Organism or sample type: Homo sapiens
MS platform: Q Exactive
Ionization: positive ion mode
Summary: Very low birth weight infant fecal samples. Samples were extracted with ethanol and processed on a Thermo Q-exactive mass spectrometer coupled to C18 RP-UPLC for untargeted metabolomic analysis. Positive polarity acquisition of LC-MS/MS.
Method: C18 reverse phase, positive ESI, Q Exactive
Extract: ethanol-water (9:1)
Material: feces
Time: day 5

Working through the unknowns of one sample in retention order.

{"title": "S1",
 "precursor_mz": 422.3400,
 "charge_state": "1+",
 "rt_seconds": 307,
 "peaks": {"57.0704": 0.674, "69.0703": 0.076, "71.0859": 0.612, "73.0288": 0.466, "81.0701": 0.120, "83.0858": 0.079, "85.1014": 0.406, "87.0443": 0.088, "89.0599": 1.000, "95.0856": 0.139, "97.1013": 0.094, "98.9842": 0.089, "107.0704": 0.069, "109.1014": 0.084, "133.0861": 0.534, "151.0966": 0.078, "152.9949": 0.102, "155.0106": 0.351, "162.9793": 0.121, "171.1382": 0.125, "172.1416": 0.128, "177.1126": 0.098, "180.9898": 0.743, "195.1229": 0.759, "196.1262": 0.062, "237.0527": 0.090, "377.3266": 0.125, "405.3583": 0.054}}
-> Fragments with one fitting formula: 109.1014 C8H13+, 107.0704 C4H11O3+, 97.1013 C7H13+, 95.0856 C7H11+, 89.0599 C4H9O2+, 87.0443 C4H7O2+, 85.1014 C6H13+, 83.0858 C6H11+, 81.0701 C6H9+, 73.0288 C3H5O2+, 71.0859 C5H11+, 69.0703 C5H9+, 57.0704 C4H9+. Often a marker: 89.0599 (polyethylene glycol unit); isomers are possible.

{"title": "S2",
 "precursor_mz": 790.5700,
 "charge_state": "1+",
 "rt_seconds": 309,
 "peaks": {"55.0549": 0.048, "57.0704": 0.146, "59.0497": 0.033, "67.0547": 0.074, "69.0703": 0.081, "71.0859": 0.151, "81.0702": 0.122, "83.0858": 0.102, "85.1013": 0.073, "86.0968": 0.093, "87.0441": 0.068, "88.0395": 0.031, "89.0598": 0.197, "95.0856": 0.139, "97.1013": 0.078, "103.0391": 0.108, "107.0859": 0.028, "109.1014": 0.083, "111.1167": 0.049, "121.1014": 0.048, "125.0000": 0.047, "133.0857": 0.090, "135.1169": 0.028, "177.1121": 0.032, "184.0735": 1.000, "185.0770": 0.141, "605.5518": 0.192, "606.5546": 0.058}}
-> Fragments with one fitting formula: 109.1014 C8H13+, 103.0391 C4H7O3+, 97.1013 C7H13+, 95.0856 C7H11+, 89.0598 C4H9O2+, 87.0441 C4H7O2+, 86.0968 C5H12N+, 85.1013 C6H13+, 83.0858 C6H11+, 81.0702 C6H9+, 71.0859 C5H11+, 69.0703 C5H9+, 67.0547 C5H7+, 57.0704 C4H9+. Often a marker: 89.0598 (polyethylene glycol unit); isomers are possible.

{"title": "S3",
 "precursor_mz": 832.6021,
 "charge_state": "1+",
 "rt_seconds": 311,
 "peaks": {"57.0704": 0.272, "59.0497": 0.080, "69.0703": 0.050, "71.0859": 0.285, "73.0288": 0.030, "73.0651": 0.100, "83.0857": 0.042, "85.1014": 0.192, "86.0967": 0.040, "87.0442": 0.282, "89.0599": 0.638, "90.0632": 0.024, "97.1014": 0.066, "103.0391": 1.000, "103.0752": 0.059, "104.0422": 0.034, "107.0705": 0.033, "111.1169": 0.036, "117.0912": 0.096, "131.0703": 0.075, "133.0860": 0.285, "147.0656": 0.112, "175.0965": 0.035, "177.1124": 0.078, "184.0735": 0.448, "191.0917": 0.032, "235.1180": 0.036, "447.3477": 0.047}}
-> Fragments with one fitting formula: 103.0391 C4H7O3+, 97.1014 C7H13+, 89.0599 C4H9O2+, 87.0442 C4H7O2+, 85.1014 C6H13+, 73.0651 C4H9O+, 71.0859 C5H11+, 59.0497 C3H7O+, 57.0704 C4H9+. Often a marker: 89.0599 (polyethylene glycol unit); isomers are possible.

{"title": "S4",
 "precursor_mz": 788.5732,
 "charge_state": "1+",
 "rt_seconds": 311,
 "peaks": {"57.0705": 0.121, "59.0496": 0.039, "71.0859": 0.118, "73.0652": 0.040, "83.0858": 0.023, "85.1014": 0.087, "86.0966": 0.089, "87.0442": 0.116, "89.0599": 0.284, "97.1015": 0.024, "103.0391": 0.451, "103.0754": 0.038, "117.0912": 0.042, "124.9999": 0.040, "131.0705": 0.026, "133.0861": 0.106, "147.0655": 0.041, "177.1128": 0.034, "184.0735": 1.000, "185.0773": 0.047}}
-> Fragments with one fitting formula: 103.0391 C4H7O3+, 89.0599 C4H9O2+, 87.0442 C4H7O2+, 86.0966 C5H12N+, 85.1014 C6H13+, 71.0859 C5H11+, 57.0705 C4H9+. Often a marker: 89.0599 (polyethylene glycol unit); isomers are possible.

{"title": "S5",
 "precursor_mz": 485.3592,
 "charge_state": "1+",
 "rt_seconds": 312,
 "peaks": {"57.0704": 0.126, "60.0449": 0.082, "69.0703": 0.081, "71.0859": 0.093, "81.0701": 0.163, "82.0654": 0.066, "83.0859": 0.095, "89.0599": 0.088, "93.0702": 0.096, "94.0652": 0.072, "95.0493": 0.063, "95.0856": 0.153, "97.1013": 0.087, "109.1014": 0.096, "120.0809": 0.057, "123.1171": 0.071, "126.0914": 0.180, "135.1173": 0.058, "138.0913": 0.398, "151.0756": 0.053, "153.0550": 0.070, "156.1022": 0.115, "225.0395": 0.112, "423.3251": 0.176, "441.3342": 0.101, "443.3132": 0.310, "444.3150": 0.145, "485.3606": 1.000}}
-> Tentative formulas, best first: C26H49N2O6+ (89% of fragment height). Precursor loses C3H6 to 443.3132. Fragments with one fitting formula: 135.1173 C10H15+, 123.1171 C9H15+, 120.0809 C8H10N+, 109.1014 C8H13+, 97.1013 C7H13+, 95.0856 C7H11+, 94.0652 C6H8N+, 93.0702 C7H9+, 89.0599 C4H9O2+, 83.0859 C6H11+, 82.0654 C5H8N+, 81.0701 C6H9+, 71.0859 C5H11+, 69.0703 C5H9+, 60.0449 C2H6NO+, 57.0704 C4H9+. Often a marker: 89.0599 (polyethylene glycol unit); isomers are possible.

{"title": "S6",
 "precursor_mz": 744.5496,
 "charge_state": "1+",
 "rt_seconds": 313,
 "peaks": {"57.0704": [0.283, "C4H9+"], "59.0497": [0.119, "C3H7O+"], "67.0548": [0.050, "C5H7+"], "69.0703": [0.056, "C5H9+"], "71.0859": [0.290, "C5H11+"], "73.0287": [0.061, "C3H5O2+"], "73.0650": [0.082, "C4H9O+"], "81.0701": [0.068, "C6H9+"], "83.0858": [0.055, "C6H11+"], "85.1013": [0.190, "C6H13+"], "87.0442": [0.341, "C4H7O2+"], "89.0598": [0.796, "C4H9O2+"], "90.0630": 0.024, "93.0700": 0.024, "95.0856": [0.073, "C7H11+"], "97.1012": [0.100, "C7H13+"], "103.0391": [1.000, "C4H7O3+"], "103.0755": [0.101, "C5H11O2+"], "109.1011": 0.029, "117.0910": [0.081, "C6H13O2+"], "131.0705": [0.075, "C6H11O3+"], "133.0860": [0.348, "C6H13O3+"], "135.1167": 0.024, "147.0656": [0.104, "C6H11O4+"], "175.0971": 0.026, "177.1124": [0.091, "C8H17O4+"], "184.0734": [0.285, "C9H12O4+•"], "447.3475": 0.065}}
-> Tentatively CCCCCCCCCCCCCCCOCCOCCOCCOCCOCCOCCOCCOCCOCCOCCOCC(=O)O or a related isomer (C37H74O13, [M+NH4]+). Likely class: Carboxylic acids and derivatives. (p = 0.56).
Possible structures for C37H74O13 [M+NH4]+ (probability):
- CCCCCCCCCCCCCCCOCCOCCOCCOCCOCCOCCOCCOCCOCCOCCOCC(=O)O (0.56)
- not listed (0.44)

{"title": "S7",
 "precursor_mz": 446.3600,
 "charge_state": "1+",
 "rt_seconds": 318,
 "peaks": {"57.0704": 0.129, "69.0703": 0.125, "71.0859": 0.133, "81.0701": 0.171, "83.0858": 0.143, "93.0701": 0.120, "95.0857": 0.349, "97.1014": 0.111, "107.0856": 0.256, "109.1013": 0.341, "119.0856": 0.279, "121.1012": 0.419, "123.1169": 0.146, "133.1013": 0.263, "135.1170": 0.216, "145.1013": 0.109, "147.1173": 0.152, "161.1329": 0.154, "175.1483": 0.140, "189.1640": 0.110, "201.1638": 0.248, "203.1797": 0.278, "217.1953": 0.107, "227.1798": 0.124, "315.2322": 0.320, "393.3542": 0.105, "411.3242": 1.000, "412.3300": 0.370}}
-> Precursor loses H2O + NH3 to 411.3242. Fragments with one fitting formula: 161.1329 C12H17+, 147.1173 C11H15+, 145.1013 C11H13+, 135.1170 C10H15+, 133.1013 C10H13+, 123.1169 C9H15+, 121.1012 C9H13+, 119.0856 C9H11+, 109.1013 C8H13+, 107.0856 C8H11+, 97.1014 C7H13+, 95.0857 C7H11+, 93.0701 C7H9+, 83.0858 C6H11+, 81.0701 C6H9+, 71.0859 C5H11+, 69.0703 C5H9+, 57.0704 C4H9+.

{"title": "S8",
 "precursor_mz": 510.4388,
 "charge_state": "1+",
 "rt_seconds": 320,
 "peaks": {"57.0341": 0.033, "57.0704": [0.238, "C4H9+"], "59.0497": [0.056, "C3H7O+"], "59.0609": 0.038, "69.0703": [0.049, "C5H9+"], "71.0859": [0.253, "C5H11+"], "73.0288": 0.037, "73.0652": [0.090, "C4H9O+"], "81.0701": [0.044, "C6H9+"], "83.0857": [0.048, "C6H11+"], "85.1014": [0.166, "C6H13+"], "87.0443": [0.042, "C4H7O2+"], "89.0599": 1.000, "90.0632": 0.040, "97.1014": [0.043, "C7H13+"], "99.1170": 0.033, "111.1171": 0.036, "117.0913": [0.059, "C6H13O2+"], "133.0861": 0.503, "149.0598": [0.133, "C9H9O2+"], "163.0755": 0.034, "177.1125": 0.140, "283.1749": [0.141, "C12H27O7+"], "309.2781": 0.050, "407.3295": 0.062, "447.3478": 0.033, "469.3751": 0.064, "493.4102": [0.080, "C27H57O7+ (loss of NH3)"]}}
-> Tentatively CCCCCCCCCCCCCCCOCCOCCOCCOCCOCCOCCO or a related isomer (C27H56O7, [M+NH4]+). (p = 0.51).
Possible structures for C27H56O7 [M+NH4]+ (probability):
- CCCCCCCCCCCCCCCOCCOCCOCCOCCOCCOCCO (0.33)
- not listed (0.67)

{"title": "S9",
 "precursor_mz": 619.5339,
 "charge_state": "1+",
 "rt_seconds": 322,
 "peaks": {"55.0548": [0.329, "C4H7+"], "57.0704": [0.675, "C4H9+"], "59.0497": [0.424, "C3H7O+"], "67.0547": [0.534, "C5H7+"], "69.0703": [0.708, "C5H9+"], "71.0859": [0.620, "C5H11+"], "79.0544": [0.218, "C6H7+"], "81.0701": [0.967, "C6H9+"], "83.0857": [0.645, "C6H11+"], "85.1013": [0.321, "C6H13+"], "87.0443": [0.274, "C4H7O2+"], "89.0598": 0.633, "93.0699": [0.307, "C7H9+"], "95.0856": [1.000, "C7H11+"], "97.1014": [0.562, "C7H13+"], "107.0855": [0.332, "C8H11+"], "109.1013": [0.635, "C8H13+"], "111.1170": [0.252, "C8H15+"], "121.1013": [0.394, "C9H13+"], "123.1167": [0.302, "C9H15+"], "133.0859": 0.302, "133.1011": [0.253, "C10H13+"], "135.1171": [0.335, "C10H15+"], "147.1172": [0.226, "C11H15+"], "262.2534": 0.287, "337.2737": [0.316, "C21H37O3+"], "339.2899": [0.477, "C21H39O3+"], "601.5139": 0.260}}
-> Ion C39H71O5+, likely [M+H]+ of C39H70O5; structure open. (p = 0.79)

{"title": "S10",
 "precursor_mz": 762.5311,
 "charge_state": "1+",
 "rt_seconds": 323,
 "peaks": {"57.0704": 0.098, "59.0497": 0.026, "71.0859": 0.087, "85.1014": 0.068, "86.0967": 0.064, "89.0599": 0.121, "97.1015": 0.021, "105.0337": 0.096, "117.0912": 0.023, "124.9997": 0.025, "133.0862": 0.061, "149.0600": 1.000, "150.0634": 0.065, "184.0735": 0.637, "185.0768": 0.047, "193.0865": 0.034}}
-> Fragments with one fitting formula: 89.0599 C4H9O2+, 86.0967 C5H12N+, 85.1014 C6H13+, 71.0859 C5H11+, 57.0704 C4H9+.

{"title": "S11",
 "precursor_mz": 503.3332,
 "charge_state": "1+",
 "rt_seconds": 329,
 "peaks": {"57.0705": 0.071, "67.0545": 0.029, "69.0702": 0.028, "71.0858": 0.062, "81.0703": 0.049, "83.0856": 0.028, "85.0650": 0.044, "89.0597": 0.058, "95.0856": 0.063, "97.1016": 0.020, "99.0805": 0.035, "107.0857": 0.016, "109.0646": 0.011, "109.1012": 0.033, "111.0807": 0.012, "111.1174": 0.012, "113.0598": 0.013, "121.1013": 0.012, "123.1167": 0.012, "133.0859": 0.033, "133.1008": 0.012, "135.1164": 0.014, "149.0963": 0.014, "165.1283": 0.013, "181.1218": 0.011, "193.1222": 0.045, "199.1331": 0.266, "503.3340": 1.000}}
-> Tentative formulas, best first: C25H47N2O8+ (100% of fragment height). Fragments with one fitting formula: 135.1164 C10H15+, 109.1012 C8H13+, 107.0857 C8H11+, 97.1016 C7H13+, 95.0856 C7H11+, 89.0597 C4H9O2+, 83.0856 C6H11+, 81.0703 C6H9+, 71.0858 C5H11+, 69.0702 C5H9+, 67.0545 C5H7+, 57.0705 C4H9+. Often a marker: 89.0597 (polyethylene glycol unit); isomers are possible.

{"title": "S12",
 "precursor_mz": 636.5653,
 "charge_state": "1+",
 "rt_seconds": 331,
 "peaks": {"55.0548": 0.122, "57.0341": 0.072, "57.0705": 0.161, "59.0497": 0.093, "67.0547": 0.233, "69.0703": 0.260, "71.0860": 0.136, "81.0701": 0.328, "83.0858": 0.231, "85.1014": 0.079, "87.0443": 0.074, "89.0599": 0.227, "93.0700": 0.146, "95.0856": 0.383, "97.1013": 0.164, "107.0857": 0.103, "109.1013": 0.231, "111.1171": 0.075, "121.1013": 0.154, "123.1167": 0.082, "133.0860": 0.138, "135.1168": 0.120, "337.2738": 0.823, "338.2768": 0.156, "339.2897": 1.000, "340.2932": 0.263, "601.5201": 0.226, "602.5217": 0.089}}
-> Fragments with one fitting formula: 135.1168 C10H15+, 123.1167 C9H15+, 121.1013 C9H13+, 111.1171 C8H15+, 109.1013 C8H13+, 107.0857 C8H11+, 97.1013 C7H13+, 95.0856 C7H11+, 93.0700 C7H9+, 89.0599 C4H9O2+, 87.0443 C4H7O2+, 85.1014 C6H13+, 83.0858 C6H11+, 81.0701 C6H9+, 71.0860 C5H11+, 69.0703 C5H9+, 67.0547 C5H7+, 59.0497 C3H7O+, 57.0705 C4H9+, 57.0341 C3H5O+, 55.0548 C4H7+. Often a marker: 89.0599 (polyethylene glycol unit); isomers are possible.

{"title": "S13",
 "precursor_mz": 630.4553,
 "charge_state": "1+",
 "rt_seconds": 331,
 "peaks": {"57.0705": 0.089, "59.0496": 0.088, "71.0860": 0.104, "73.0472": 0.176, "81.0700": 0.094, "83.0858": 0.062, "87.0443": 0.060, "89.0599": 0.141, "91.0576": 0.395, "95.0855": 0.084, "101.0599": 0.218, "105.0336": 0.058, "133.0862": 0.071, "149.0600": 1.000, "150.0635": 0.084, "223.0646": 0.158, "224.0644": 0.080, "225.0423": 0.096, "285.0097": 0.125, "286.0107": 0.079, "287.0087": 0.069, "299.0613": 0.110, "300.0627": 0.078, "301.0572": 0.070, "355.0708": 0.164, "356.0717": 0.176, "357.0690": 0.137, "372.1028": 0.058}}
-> Fragments with one fitting formula: 95.0855 C7H11+, 89.0599 C4H9O2+, 87.0443 C4H7O2+, 83.0858 C6H11+, 81.0700 C6H9+, 71.0860 C5H11+, 59.0496 C3H7O+, 57.0705 C4H9+.

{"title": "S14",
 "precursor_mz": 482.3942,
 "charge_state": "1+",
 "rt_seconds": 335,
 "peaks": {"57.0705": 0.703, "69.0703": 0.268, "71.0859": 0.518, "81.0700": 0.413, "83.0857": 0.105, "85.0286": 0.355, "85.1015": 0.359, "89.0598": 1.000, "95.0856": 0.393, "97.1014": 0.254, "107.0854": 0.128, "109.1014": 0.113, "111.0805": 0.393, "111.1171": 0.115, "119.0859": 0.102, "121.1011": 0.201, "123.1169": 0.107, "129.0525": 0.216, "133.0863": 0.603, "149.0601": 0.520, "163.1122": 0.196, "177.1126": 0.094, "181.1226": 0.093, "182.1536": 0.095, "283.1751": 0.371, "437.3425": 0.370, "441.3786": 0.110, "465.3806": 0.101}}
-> Fragments with one fitting formula: 163.1122 C11H15O+, 133.0863 C6H13O3+, 123.1169 C9H15+, 121.1011 C9H13+, 119.0859 C9H11+, 111.1171 C8H15+, 109.1014 C8H13+, 107.0854 C8H11+, 97.1014 C7H13+, 95.0856 C7H11+, 89.0598 C4H9O2+, 85.1015 C6H13+, 85.0286 C4H5O2+, 83.0857 C6H11+, 81.0700 C6H9+, 71.0859 C5H11+, 69.0703 C5H9+, 57.0705 C4H9+. Often a marker: 133.0863 (polyethylene glycol unit), 89.0598 (polyethylene glycol unit); isomers are possible.

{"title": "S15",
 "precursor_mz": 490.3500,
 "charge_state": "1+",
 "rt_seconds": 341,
 "peaks": {"57.0705": [0.216, "C4H9+"], "69.0703": [0.077, "C5H9+"], "71.0860": [0.071, "C5H11+"], "81.0699": [0.102, "C6H9+"], "89.0597": 0.097, "93.0700": [0.078, "C7H9+"], "95.0860": [0.089, "C7H11+"], "121.1017": [0.075, "C9H13+"], "125.0963": [0.054, "C8H13O+"], "133.1020": [0.072, "C10H13+"], "143.1074": [0.071, "C8H15O2+"], "149.0602": [0.969, "C9H9O2+"], "161.0963": [0.352, "C11H13O+"], "167.1433": [0.106, "C11H19O+"], "180.1475": 0.075, "185.1541": [0.397, "C11H21O2+"], "189.0911": [0.609, "C12H13O2+"], "212.2590": 0.064, "233.1155": 1.000, "234.1184": 0.245, "235.1310": 0.408, "236.8404": 0.065, "305.1290": 0.058, "307.2634": [0.355, "C20H35O2+"], "361.1941": 0.238, "397.0816": 0.059, "417.2582": 0.084, "473.3161": 0.099}}
-> Tentative composition C29H48NO5+. This scan alone may not settle the call. (p = 0.65).
Possible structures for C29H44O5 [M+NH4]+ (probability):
- CCCCCC=CCC=CCCCCCCCC(=O)OCCOCCOC(=O)c1ccccc1 (in silico) (0.10)
- not listed (0.90)

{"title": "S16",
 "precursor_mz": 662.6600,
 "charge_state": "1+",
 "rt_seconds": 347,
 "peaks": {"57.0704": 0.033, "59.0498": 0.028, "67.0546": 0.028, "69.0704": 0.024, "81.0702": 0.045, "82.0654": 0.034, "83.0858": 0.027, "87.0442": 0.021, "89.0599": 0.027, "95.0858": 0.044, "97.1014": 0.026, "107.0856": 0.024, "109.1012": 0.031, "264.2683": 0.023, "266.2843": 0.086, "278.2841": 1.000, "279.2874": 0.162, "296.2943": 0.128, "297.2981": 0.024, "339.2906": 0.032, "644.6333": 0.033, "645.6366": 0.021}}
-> Tentative formulas, best first: C47H84N+ (70% of fragment height); C42H84N3O2+ (85% of fragment height).

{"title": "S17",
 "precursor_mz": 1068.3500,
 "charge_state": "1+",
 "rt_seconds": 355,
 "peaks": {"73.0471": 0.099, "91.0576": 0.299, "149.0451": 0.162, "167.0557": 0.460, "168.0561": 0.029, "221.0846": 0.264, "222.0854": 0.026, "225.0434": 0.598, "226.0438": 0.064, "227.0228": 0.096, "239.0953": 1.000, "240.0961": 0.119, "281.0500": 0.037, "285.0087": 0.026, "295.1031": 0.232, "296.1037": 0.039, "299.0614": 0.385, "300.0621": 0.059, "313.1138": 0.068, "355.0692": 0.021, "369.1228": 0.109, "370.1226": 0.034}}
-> Likely siloxane background ion. (p = 0.95)

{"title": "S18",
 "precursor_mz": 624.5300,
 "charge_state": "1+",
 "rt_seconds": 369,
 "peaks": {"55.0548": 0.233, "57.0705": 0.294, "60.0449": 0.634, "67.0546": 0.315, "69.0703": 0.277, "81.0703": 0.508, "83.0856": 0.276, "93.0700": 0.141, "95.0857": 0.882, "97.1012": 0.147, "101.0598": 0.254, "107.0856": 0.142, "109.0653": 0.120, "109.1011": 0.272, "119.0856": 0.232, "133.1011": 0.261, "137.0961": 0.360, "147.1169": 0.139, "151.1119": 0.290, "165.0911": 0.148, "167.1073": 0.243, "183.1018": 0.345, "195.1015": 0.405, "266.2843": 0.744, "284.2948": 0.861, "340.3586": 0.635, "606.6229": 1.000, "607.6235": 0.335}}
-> Fragments with one fitting formula: 147.1169 C11H15+, 133.1011 C10H13+, 119.0856 C9H11+, 109.1011 C8H13+, 109.0653 C7H9O+, 107.0856 C8H11+, 97.1012 C7H13+, 95.0857 C7H11+, 93.0700 C7H9+, 83.0856 C6H11+, 81.0703 C6H9+, 69.0703 C5H9+, 67.0546 C5H7+, 60.0449 C2H6NO+, 57.0705 C4H9+, 55.0548 C4H7+.

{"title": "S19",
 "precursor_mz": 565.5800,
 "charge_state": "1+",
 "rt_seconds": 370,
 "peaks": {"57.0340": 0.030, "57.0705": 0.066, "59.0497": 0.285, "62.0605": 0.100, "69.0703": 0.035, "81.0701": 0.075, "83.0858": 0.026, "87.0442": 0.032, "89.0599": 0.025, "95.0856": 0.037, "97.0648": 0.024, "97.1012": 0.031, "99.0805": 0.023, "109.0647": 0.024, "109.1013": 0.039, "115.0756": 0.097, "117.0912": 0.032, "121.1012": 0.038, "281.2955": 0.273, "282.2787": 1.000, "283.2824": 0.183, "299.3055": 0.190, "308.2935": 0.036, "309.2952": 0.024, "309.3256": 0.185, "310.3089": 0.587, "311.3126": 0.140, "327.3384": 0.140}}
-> Fragments with one fitting formula: 81.0701 C6H9+, 62.0605 C2H8NO+, 59.0497 C3H7O+, 57.0705 C4H9+.
